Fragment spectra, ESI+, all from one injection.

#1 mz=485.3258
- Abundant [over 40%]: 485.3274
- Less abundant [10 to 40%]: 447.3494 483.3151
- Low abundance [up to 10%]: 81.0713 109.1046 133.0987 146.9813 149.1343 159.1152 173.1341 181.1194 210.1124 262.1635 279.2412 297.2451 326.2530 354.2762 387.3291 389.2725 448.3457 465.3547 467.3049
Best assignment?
Ion formula probably C28H46NaO5+. This ion alone may not settle the call. RT 549 s.

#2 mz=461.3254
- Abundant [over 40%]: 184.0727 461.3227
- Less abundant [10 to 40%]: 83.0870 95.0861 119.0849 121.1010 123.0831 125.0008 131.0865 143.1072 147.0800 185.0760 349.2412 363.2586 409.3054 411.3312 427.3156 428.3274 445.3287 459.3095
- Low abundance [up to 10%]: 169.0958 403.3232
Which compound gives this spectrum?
Fragments with one fitting formula: 131.0865 C10H11+, 121.1010 C9H13+, 95.0861 C7H11+. RT 549 s.

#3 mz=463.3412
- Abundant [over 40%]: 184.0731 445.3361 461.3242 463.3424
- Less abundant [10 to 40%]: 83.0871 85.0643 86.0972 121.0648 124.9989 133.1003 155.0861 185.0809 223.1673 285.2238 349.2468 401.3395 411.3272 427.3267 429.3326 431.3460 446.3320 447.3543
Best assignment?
Fragments with one fitting formula: 155.0861 C12H11+, 86.0972 C5H12N+. RT 550 s.

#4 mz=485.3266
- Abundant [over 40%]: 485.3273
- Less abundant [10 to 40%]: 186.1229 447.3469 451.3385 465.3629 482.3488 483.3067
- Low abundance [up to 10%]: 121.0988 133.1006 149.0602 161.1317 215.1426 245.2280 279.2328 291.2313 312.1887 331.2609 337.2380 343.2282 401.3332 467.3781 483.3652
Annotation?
Ion formula probably C30H45O5+. RT 550 s.

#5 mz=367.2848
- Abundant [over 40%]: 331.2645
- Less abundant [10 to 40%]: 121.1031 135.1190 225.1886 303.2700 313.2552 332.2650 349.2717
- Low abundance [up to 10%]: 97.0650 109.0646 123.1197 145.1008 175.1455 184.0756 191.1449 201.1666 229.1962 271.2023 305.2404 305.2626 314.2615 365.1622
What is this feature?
Composition C22H39O4+; not identified further. A better scan would help confirm this. (p = 0.97). RT 550 s.
Peak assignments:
- 331.2645: C22H35O2+
- 313.2552: C22H33O+
- 303.2700: C21H35O+
- 191.1449: C13H19O+
- 145.1008: C11H13+
- 109.0646: C7H9O+
- 97.0650: C6H9O+

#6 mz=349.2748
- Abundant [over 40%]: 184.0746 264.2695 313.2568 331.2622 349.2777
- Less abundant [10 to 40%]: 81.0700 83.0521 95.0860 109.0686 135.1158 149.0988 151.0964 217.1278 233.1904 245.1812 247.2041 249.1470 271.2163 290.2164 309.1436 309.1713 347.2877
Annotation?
Fragments with one fitting formula: 95.0860 C7H11+, 81.0700 C6H9+. RT 551 s.

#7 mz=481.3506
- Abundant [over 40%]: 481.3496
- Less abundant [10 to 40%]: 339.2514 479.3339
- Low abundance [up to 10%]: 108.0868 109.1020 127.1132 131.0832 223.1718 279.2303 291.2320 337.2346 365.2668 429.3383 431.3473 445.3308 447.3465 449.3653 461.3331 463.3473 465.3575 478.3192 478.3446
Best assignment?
Losses from the precursor: 2 H2O to 445.3308. Fragments with one fitting formula: 127.1132 C8H15O+, 109.1020 C8H13+. Candidate ion formulas, none certain: C26H50NaO6+ 0.12. RT 552 s.

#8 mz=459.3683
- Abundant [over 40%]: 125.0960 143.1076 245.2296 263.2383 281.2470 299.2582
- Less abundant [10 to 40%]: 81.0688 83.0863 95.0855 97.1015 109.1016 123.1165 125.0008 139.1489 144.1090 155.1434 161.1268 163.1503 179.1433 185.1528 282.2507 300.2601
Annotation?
Ion formula probably C26H51O6+. (p = 0.59). RT 552 s.
Peak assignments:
- 299.2582: C18H35O3+
- 281.2470: C18H33O2+
- 179.1433: C12H19O+
- 155.1434: C10H19O+
- 143.1076: C8H15O2+
- 139.1489: C10H19+
- 125.0960: C8H13O+
- 123.1165: C9H15+
- 109.1016: C8H13+
- 97.1015: C7H13+
- 95.0855: C7H11+
- 83.0863: C6H11+

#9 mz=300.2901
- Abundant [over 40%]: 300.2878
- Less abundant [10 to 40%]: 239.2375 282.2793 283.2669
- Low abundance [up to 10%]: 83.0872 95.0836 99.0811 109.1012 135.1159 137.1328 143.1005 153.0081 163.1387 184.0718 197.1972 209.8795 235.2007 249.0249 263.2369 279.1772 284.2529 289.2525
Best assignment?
Losses from the precursor: H2O to 282.2793. Fragments with one fitting formula: 99.0811 C6H11O+. RT 552 s.

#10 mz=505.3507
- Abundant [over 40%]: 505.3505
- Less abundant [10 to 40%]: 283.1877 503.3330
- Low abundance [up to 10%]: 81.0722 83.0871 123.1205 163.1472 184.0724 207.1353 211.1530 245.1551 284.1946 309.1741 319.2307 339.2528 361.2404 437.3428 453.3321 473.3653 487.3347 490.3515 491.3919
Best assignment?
Ion formula probably C28H50NaO6+. A better scan would help confirm this. RT 553 s.

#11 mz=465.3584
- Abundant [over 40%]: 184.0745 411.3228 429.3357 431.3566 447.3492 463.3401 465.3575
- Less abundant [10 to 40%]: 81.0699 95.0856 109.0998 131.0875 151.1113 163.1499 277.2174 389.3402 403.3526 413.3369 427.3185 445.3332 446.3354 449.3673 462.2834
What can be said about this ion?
Losses from the precursor: H2O to 447.3492. Candidate ion formulas, none certain: C28H49O5+ 0.88. Assuming C28H49O5+: fragments: 447.3492 C28H47O4+, 429.3357 C28H45O3+, 277.2174 C18H29O2+, 95.0856 C7H11+, 81.0699 C6H9+. RT 554 s.

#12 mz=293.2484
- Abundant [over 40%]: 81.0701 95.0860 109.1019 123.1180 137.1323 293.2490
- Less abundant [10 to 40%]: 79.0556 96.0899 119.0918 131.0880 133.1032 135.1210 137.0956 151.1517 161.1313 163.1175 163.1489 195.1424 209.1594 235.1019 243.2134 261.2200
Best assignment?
Composition C19H33O2+; not identified further. A better scan would help confirm this. (p = 0.98). RT 555 s.
Peak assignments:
- 293.2490: precursor
- 163.1489: C12H19+
- 137.1323: C10H17+
- 137.0956: C9H13O+
- 123.1180: C9H15+
- 109.1019: C8H13+
- 95.0860: C7H11+
- 81.0701: C6H9+

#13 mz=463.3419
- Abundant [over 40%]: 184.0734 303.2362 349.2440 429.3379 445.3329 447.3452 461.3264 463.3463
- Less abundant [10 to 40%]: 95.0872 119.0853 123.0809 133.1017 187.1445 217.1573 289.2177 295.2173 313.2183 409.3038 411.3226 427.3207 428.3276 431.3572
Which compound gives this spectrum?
Losses from the precursor: H2O to 445.3329, 2 H2O to 427.3207. Fragments with one fitting formula: 133.1017 C10H13+, 119.0853 C9H11+. RT 555 s.

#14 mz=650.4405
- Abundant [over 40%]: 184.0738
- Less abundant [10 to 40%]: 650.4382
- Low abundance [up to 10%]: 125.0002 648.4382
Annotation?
A weak lead: PC 25:1;O, C33H64NO9P, [M+H]+. (p = 0.53). RT 555 s.
Peak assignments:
- 650.4382: precursor
- 184.0738: C5H15NO4P+
- 125.0002: C2H6O4P+

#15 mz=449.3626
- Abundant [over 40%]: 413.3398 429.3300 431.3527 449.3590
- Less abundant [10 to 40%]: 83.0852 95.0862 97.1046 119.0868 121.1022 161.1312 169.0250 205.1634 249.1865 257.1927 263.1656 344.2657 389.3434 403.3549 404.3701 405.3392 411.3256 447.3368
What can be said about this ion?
Losses from the precursor: H2O to 431.3527, C2H4O2 to 389.3434. Fragments with one fitting formula: 169.0250 C6H5N2O4+, 121.1022 C9H13+, 119.0868 C9H11+, 95.0862 C7H11+, 83.0852 C6H11+. RT 555 s.

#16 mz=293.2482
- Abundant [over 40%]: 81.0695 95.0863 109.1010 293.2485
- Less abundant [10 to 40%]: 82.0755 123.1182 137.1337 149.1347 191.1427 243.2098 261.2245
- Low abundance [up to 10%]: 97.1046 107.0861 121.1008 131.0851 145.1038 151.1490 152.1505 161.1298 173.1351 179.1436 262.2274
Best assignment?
A weak lead: FA 18:3 methyl ester, C19H32O2, [M+H]+. (p = 0.52). RT 556 s.
Peak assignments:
- 293.2485: precursor
- 191.1427: C13H19O+
- 179.1436: C12H19O+
- 151.1490: C11H19+
- 137.1337: C10H17+
- 131.0851: C10H11+
- 123.1182: C9H15+
- 121.1008: C9H13+
- 109.1010: C8H13+
- 107.0861: C8H11+
- 95.0863: C7H11+
- 81.0695: C6H9+

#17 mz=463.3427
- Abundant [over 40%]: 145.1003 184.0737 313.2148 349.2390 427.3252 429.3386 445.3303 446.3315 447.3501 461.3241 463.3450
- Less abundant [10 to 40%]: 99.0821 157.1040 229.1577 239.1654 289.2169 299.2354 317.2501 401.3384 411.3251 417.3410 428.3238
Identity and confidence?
Candidate ion formulas, none certain: C28H47O5+ 0.94. Assuming C28H47O5+: main product ions: 445.3303 C28H45O4+, 427.3252 C28H43O3+, 349.2390 C21H33O4+, 317.2501 C21H33O2+, 289.2169 C19H29O2+, 239.1654 C14H23O3+. RT 556 s.

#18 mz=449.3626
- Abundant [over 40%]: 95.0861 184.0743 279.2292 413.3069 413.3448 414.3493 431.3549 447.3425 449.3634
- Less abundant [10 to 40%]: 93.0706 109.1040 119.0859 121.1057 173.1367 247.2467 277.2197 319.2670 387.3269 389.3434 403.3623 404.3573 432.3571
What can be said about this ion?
Losses from the precursor: H2O to 431.3549, C2H4O2 to 389.3434. Fragments with one fitting formula: 119.0859 C9H11+, 95.0861 C7H11+, 93.0706 C7H9+. RT 557 s.

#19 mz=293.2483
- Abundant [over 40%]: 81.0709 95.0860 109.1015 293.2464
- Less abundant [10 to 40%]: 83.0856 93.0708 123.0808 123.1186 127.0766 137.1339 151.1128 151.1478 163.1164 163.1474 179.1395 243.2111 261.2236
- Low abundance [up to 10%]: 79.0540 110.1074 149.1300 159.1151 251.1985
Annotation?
Losses from the precursor: CH4O to 261.2236. Candidate ion formulas, none certain: C19H33O2+ 0.86. Assuming C19H33O2+: peaks explained: 261.2236 C18H29O+, 243.2111 C18H27+, 151.1478 C11H19+, 151.1128 C10H15O+, 137.1339 C10H17+, 127.0766 C7H11O2+, 123.0808 C8H11O+, 109.1015 C8H13+, 95.0860 C7H11+, 93.0708 C7H9+, 83.0856 C6H11+, 81.0709 C6H9+, 79.0540 C6H7+. RT 557 s.

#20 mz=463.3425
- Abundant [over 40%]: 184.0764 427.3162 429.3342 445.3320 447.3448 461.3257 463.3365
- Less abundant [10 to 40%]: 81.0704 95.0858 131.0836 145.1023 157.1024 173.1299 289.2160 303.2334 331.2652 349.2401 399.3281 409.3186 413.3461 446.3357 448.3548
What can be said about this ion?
Losses from the precursor: H2O to 445.3320, CH2O2 + H2O to 399.3281. Fragments with one fitting formula: 157.1024 C12H13+, 145.1023 C11H13+, 95.0858 C7H11+, 81.0704 C6H9+. RT 557 s.

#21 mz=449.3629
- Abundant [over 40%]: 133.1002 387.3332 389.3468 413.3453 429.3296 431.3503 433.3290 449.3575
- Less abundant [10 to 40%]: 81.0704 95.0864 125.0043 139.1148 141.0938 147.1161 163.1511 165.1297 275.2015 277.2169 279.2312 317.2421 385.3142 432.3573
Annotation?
Fragments with one fitting formula: 95.0864 C7H11+, 81.0704 C6H9+. RT 557 s.

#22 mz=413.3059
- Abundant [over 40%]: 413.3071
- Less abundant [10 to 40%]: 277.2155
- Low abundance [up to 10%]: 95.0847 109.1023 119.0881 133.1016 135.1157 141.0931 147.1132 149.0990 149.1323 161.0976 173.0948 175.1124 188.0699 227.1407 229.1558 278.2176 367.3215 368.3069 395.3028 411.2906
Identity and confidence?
Composition C27H41O3+; not identified further. RT 558 s.

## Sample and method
Species: Homo sapiens
Acquired on: maXis 4G
Preparation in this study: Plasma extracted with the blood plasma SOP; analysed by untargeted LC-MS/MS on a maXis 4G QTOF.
Material: blood plasma
Clinical group: healthy
Study: Nobel twin study blood plasma
MassIVE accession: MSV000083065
